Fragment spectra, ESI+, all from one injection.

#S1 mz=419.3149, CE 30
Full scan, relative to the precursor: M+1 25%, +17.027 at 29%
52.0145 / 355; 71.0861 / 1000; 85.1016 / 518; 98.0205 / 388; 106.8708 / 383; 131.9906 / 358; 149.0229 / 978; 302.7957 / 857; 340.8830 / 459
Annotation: Tentatively Maxacalcitol, C=C1C(=CC=C2CCCC3(C)C2CCC3C(C)OCCC(C)(C)O)CC(O)CC1O (C26H42O4, [M+H]+). Retention time: 13.6 min.

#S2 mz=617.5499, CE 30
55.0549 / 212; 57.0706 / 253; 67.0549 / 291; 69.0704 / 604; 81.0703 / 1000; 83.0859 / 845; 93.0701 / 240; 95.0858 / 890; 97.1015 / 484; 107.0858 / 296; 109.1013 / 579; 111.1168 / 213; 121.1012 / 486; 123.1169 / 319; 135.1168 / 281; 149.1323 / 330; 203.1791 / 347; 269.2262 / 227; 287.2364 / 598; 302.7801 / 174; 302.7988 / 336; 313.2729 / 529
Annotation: Ion formula probably C40H73O4+. The spectrum may be mixed. Retention time: 13.6 min.
Annotated peaks: m/z 269.2262 C20H29+; m/z 203.1791 C15H23+; m/z 149.1323 C11H17+; m/z 135.1168 C10H15+; m/z 123.1169 C9H15+; m/z 121.1012 C9H13+; m/z 111.1168 C8H15+; m/z 109.1013 C8H13+; m/z 107.0858 C8H11+; m/z 97.1015 C7H13+; m/z 95.0858 C7H11+; m/z 93.0701 C7H9+; m/z 83.0859 C6H11+; m/z 81.0703 C6H9+; m/z 69.0704 C5H9+; m/z 67.0549 C5H7+; m/z 57.0706 C4H9+; m/z 55.0549 C4H7+

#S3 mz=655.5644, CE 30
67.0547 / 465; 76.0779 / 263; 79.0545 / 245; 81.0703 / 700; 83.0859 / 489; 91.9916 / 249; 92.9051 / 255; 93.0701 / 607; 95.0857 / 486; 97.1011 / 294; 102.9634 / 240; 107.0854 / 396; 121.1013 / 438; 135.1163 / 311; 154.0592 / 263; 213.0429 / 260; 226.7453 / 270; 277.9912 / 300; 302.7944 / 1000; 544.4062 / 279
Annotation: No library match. No formula scored well. The spectrum may be mixed. Retention time: 13.6 min.

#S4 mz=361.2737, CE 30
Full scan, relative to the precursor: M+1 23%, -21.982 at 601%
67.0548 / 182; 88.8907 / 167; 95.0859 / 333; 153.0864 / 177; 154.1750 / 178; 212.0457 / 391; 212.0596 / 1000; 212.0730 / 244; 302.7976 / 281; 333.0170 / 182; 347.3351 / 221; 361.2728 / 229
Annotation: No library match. No formula scored well. Retention time: 13.6 min.

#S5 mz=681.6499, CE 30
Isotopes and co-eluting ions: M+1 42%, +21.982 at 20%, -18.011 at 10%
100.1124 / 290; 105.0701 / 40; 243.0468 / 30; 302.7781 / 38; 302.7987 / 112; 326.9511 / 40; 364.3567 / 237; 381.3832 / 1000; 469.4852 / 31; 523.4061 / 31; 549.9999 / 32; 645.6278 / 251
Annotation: Composition C42H85N2O4+; not identified further. Retention time: 13.6 min.

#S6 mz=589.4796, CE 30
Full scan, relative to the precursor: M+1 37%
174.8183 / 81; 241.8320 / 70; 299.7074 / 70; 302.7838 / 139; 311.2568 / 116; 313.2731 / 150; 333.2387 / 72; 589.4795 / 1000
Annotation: Composition C35H66NaO5+; not identified further. Another ion of the same compound would help confirm this. Retention time: 13.6 min.

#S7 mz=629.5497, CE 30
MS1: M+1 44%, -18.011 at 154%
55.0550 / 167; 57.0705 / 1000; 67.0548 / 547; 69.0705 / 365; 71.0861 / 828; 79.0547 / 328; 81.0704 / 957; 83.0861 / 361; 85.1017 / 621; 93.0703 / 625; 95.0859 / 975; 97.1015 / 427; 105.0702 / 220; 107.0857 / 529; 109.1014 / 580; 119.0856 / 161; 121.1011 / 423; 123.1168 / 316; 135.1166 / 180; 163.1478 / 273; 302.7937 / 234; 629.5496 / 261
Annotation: Ion formula probably C41H73O4+. Confidence 0.74. Retention time: 13.6 min.
Annotated peaks: m/z 629.5496 C41H73O4+ (precursor); m/z 163.1478 C12H19+; m/z 135.1166 C10H15+; m/z 123.1168 C9H15+; m/z 121.1011 C9H13+; m/z 119.0856 C9H11+; m/z 109.1014 C8H13+; m/z 107.0857 C8H11+; m/z 105.0702 C8H9+; m/z 97.1015 C7H13+; m/z 95.0859 C7H11+; m/z 93.0703 C7H9+; m/z 85.1017 C6H13+; m/z 83.0861 C6H11+; m/z 81.0704 C6H9+; m/z 79.0547 C6H7+; m/z 71.0861 C5H11+; m/z 69.0705 C5H9+; m/z 67.0548 C5H7+; m/z 57.0705 C4H9+; m/z 55.0550 C4H7+

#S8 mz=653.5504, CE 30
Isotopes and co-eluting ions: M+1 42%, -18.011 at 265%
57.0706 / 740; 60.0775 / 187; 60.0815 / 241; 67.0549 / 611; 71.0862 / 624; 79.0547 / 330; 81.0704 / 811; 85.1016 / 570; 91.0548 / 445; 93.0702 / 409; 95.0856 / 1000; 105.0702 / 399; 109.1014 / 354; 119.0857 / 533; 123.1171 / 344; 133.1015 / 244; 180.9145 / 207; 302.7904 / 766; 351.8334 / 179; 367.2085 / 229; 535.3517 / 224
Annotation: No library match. No formula scored well. Retention time: 13.6 min.

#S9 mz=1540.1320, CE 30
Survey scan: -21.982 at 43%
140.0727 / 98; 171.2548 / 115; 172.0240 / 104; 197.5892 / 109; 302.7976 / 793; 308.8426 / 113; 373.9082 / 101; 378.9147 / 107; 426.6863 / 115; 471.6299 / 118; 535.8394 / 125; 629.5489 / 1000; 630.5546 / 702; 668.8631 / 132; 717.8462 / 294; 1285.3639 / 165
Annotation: Ion formula probably C86H161N2O16P2+. Another ion of the same compound would help confirm this. Much of the strong signal is not assigned to this ion. Retention time: 13.7 min.

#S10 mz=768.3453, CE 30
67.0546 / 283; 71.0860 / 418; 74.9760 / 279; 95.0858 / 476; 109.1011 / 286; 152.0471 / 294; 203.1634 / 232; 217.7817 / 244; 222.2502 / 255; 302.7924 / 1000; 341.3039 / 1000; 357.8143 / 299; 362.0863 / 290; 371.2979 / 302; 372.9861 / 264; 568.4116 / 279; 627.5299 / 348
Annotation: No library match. No formula scored well. The spectrum may be mixed. Retention time: 13.7 min.

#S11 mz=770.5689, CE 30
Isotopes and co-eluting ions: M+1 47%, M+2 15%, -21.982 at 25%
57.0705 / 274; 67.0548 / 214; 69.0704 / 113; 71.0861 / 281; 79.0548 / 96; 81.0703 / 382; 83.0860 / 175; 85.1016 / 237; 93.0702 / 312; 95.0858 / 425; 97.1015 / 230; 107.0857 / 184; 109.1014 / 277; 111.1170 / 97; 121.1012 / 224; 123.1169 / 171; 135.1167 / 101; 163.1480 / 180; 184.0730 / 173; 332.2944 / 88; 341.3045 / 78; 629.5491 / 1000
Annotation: Composition C43H81NO8P+; not identified further. Likely class: Glycerophospholipids. Confidence 1.00. Retention time: 13.7 min.
Annotated peaks: m/z 184.0730 C5H15NO4P+; m/z 163.1480 C12H19+; m/z 135.1167 C10H15+; m/z 123.1169 C9H15+; m/z 121.1012 C9H13+; m/z 111.1170 C8H15+; m/z 109.1014 C8H13+; m/z 107.0857 C8H11+; m/z 97.1015 C7H13+; m/z 95.0858 C7H11+; m/z 93.0702 C7H9+; m/z 85.1016 C6H13+; m/z 83.0860 C6H11+; m/z 81.0703 C6H9+; m/z 79.0548 C6H7+; m/z 71.0861 C5H11+; m/z 69.0704 C5H9+; m/z 67.0548 C5H7+; m/z 57.0705 C4H9+

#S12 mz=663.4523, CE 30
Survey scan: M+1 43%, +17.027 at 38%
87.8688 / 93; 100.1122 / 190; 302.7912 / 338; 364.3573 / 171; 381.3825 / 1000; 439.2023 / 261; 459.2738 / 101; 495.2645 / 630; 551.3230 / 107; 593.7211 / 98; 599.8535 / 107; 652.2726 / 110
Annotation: Ion C42H64O4P+, likely [M+H]+ of C42H63O4P; structure open. Retention time: 13.7 min.

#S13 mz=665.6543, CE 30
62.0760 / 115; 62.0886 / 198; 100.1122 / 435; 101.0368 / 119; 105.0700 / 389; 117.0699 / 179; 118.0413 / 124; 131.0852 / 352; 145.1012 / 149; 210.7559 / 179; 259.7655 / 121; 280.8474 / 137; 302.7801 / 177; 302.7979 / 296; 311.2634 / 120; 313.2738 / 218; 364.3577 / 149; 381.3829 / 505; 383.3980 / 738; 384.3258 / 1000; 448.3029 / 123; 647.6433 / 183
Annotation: Ion formula probably C42H85N2O3+. The spectrum may be mixed. Retention time: 13.7 min.

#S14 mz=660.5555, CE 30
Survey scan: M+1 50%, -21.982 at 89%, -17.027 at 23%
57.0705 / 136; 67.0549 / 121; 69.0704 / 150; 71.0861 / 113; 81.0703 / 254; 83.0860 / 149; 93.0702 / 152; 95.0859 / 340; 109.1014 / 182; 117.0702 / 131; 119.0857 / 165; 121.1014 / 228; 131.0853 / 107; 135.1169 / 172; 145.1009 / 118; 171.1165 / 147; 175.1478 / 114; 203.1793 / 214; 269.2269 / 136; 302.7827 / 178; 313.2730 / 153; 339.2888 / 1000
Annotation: Composition C41H74NO5+; not identified further. Likely class: Glycerolipids. Confidence 1.00. Retention time: 13.7 min.
Annotated peaks: m/z 269.2269 C20H29+; m/z 203.1793 C15H23+; m/z 175.1478 C13H19+; m/z 171.1165 C13H15+; m/z 145.1009 C11H13+; m/z 135.1169 C10H15+; m/z 131.0853 C10H11+; m/z 121.1014 C9H13+; m/z 119.0857 C9H11+; m/z 117.0702 C9H9+; m/z 109.1014 C8H13+; m/z 95.0859 C7H11+; m/z 93.0702 C7H9+; m/z 83.0860 C6H11+; m/z 81.0703 C6H9+; m/z 71.0861 C5H11+; m/z 69.0704 C5H9+; m/z 67.0549 C5H7+; m/z 57.0705 C4H9+

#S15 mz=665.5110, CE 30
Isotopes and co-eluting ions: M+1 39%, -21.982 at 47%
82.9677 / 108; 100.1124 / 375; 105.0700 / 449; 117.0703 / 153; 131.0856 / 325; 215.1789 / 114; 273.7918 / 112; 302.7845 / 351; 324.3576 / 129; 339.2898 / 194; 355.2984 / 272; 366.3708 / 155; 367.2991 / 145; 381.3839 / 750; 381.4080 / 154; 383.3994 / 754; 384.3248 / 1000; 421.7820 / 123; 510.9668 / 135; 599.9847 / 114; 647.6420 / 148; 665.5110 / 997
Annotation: Composition C41H70NaO5+; not identified further. Another ion of the same compound would help confirm this. Retention time: 13.7 min.

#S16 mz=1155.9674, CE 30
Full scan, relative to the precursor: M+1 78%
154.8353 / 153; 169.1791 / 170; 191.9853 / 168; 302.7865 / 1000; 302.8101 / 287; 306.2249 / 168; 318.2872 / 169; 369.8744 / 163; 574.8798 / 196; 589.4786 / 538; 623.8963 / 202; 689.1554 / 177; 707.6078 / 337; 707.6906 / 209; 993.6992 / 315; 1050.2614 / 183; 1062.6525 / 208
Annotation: Ion formula probably C70H132NaO10+. Another ion of the same compound would help confirm this. Much of the strong signal is not assigned to this ion. Retention time: 13.7 min.

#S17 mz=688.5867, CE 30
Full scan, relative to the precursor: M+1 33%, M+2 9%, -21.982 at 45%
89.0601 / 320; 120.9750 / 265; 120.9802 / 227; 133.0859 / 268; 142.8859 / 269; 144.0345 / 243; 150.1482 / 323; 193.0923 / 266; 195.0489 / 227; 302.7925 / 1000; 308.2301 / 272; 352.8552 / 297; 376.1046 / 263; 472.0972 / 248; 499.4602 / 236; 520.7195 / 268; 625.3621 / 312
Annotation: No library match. No formula scored well. Retention time: 13.7 min.

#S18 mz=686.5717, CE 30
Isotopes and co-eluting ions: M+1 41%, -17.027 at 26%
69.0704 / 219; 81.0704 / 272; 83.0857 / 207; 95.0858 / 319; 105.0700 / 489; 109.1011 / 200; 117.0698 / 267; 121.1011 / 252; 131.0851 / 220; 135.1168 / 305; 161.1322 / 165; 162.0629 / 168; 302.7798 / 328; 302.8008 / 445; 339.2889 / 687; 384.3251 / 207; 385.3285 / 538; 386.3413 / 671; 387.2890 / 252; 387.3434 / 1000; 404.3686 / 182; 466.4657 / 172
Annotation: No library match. No formula scored well. Retention time: 13.7 min.

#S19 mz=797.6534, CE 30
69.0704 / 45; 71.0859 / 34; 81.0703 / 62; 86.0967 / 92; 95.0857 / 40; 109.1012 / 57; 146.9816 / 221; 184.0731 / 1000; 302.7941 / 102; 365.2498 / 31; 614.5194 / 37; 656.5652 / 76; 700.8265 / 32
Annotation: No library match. No formula scored well. The spectrum may be mixed. Retention time: 13.7 min.

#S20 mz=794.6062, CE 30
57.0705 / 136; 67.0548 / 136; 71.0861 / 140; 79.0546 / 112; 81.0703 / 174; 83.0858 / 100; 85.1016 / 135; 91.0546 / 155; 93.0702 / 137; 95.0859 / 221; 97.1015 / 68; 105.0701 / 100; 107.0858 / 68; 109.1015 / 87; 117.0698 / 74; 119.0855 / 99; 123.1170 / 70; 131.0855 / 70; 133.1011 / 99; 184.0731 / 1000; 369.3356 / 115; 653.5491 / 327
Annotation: Lipid PC O-38:5 (C46H84NO7P, [M+H]+); chains and positions are not fixed. A better scan would help confirm this. Confidence 0.90. The spectrum may be mixed. Retention time: 13.7 min.
Annotated peaks: m/z 653.5491 C36H78O7P+; m/z 184.0731 C5H15NO4P+; m/z 133.1011 C10H13+; m/z 131.0855 C10H11+; m/z 123.1170 C9H15+; m/z 119.0855 C9H11+; m/z 117.0698 C9H9+; m/z 109.1015 C8H13+; m/z 107.0858 C8H11+; m/z 105.0701 C8H9+; m/z 97.1015 C7H13+; m/z 95.0859 C7H11+; m/z 93.0702 C7H9+; m/z 91.0546 C7H7+; m/z 85.1016 C6H13+; m/z 83.0858 C6H11+; m/z 81.0703 C6H9+; m/z 79.0546 C6H7+; m/z 71.0861 C5H11+; m/z 67.0548 C5H7+; m/z 57.0705 C4H9+

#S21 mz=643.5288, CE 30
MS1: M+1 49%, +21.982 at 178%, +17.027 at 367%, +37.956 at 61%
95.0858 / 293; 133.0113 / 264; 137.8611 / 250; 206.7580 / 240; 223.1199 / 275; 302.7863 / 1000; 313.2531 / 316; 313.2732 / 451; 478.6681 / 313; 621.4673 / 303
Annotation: Ion formula probably C41H71O5+. Much of the strong signal is not assigned to this ion. Retention time: 13.7 min.

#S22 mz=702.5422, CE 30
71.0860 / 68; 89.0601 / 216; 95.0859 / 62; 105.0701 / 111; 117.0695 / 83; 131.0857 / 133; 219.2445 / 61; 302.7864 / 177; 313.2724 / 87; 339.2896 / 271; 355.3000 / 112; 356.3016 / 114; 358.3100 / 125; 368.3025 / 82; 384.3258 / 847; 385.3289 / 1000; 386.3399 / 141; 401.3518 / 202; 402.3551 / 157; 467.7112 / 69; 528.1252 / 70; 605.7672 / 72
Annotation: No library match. No formula scored well. The spectrum may be mixed. Retention time: 13.7 min.

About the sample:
MS platform: Thermo Q Exactive HF-X Orbitrap
Run type: pooled QC
Method: data-dependent MS2, positive mode
This injection: material: Hep3B Cells; chromatography: Reversed phase; Thermo Accucore C30 (150 x 2.1mm,2.6um)
Project: Hep3B PNPLA3 wild type and PNPLA3(I148M) lipidomics
